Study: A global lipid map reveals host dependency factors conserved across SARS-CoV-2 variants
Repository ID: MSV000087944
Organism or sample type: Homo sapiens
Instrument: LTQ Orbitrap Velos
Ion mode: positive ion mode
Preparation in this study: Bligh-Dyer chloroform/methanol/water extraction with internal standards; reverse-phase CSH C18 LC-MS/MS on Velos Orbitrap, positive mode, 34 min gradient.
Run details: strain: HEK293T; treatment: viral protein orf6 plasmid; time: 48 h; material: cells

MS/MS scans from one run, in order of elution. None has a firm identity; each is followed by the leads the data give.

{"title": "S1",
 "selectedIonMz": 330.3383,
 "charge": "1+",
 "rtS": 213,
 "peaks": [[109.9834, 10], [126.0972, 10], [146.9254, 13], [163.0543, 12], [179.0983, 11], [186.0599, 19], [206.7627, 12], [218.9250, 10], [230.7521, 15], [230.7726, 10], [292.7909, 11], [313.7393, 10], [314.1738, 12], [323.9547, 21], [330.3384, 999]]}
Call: Ion formula probably C20H44NO2+. A better scan would help confirm this.

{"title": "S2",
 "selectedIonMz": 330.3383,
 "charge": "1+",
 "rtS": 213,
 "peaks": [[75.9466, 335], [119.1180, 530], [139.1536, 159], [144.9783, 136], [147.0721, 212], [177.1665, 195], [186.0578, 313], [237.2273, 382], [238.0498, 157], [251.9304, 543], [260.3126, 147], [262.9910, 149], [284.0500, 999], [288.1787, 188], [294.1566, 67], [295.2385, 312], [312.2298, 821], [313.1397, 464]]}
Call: Ion formula probably C20H44NO2+. A better scan would help confirm this. Much of the strong signal is not assigned to this ion.

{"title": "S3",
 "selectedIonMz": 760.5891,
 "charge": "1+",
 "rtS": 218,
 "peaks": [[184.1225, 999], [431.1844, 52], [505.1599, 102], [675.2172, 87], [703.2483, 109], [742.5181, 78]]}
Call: Ion formula probably C42H83NO8P+. A better scan would help confirm this. Much of the strong signal is not assigned to this ion.
